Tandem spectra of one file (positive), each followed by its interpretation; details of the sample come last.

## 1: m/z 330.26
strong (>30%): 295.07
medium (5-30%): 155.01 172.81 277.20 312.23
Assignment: Best ion formula, uncertain: C18H36NO4+. The call may need more than this one scan. Elutes at 77.4 min. Energy setting: 35.

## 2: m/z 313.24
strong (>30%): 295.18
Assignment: Best ion formula, uncertain: C18H33O4+. The call may need more than this one scan. Elutes at 77.7 min. Energy setting: 35.

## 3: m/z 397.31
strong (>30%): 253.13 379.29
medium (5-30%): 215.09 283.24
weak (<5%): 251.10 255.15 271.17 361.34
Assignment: Best ion formula, uncertain: C27H41O2+. The call may need more than this one scan. Elutes at 76.9 min. Energy setting: 35.

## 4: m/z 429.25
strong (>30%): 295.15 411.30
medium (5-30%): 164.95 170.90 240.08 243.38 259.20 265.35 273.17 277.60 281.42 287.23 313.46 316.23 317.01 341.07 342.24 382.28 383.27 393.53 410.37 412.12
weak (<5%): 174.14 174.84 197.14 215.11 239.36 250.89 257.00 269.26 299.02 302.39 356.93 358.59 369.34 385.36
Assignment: Best ion formula, uncertain: C22H37O8+. The call may need more than this one scan. Elutes at 76.6 min. Energy setting: 35.

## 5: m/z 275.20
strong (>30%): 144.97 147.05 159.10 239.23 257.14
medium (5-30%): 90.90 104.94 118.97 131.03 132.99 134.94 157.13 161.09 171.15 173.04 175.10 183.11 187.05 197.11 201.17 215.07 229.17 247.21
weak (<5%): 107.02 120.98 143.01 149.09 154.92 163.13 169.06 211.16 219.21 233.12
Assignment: Best ion formula, uncertain: C18H27O2+. The call may need more than this one scan. Elutes at 75.5 min. Energy setting: 35.

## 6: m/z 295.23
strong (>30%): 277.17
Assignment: Best ion formula, uncertain: C18H31O3+. The call may need more than this one scan. Elutes at 77.9 min. Energy setting: 35.

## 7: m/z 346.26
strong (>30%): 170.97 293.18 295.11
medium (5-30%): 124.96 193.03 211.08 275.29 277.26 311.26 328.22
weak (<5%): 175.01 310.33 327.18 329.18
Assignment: Best ion formula, uncertain: C18H36NO5+. The call may need more than this one scan. Elutes at 78.2 min. Energy setting: 35.

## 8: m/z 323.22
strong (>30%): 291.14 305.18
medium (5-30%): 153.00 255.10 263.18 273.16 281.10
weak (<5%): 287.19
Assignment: Best ion formula, uncertain: C19H31O4+. The call may need more than this one scan. Elutes at 77.4 min. Energy setting: 35.

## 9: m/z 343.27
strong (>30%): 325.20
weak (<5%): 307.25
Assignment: Best ion formula, uncertain: C20H39O2S+. The call may need more than this one scan. Elutes at 77.0 min. Energy setting: 35.

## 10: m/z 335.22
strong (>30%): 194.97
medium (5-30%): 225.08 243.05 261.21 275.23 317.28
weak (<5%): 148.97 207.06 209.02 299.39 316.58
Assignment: Best ion formula, uncertain: C20H31O4+. The call may need more than this one scan. Elutes at 77.5 min. Energy setting: 35.

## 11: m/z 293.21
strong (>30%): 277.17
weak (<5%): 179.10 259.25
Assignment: Best ion formula, uncertain: C18H29O3+. The call may need more than this one scan. Elutes at 75.5 min. Energy setting: 35.

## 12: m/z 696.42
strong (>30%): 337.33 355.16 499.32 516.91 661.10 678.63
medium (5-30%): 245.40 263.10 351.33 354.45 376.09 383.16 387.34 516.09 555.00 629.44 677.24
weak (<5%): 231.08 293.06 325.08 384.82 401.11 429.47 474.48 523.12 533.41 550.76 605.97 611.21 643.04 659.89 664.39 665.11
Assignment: Best ion formula, uncertain: C37H59N3NaO8+. The call may need more than this one scan. Elutes at 77.6 min. Energy setting: 35.

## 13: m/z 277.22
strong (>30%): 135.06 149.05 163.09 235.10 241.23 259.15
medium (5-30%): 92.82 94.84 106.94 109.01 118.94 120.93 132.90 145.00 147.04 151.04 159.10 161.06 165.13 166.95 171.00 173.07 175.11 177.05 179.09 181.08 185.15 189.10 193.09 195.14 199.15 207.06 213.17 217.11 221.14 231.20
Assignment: Best ion formula, uncertain: C18H29O2+. The call may need more than this one scan. Elutes at 75.8 min. Energy setting: 35.

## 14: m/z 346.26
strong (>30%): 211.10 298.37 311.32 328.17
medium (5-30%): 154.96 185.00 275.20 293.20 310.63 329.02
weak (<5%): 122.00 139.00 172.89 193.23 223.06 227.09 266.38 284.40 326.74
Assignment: Best ion formula, uncertain: C18H36NO5+. The call may need more than this one scan. Elutes at 74.7 min. Energy setting: 35.

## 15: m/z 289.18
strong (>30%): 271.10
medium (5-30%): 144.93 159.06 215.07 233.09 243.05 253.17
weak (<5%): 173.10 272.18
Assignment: Best ion formula, uncertain: C18H25O3+. The call may need more than this one scan. Elutes at 74.6 min. Energy setting: 35.

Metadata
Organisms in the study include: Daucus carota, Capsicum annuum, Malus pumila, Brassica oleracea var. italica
Mass spectrometer: LTQ-FT (Thermo Fisher Scientific)
Run details: organism: Solanum melongena; isolate: KDRI2022_SE62_KP006; tissue: fruit
Data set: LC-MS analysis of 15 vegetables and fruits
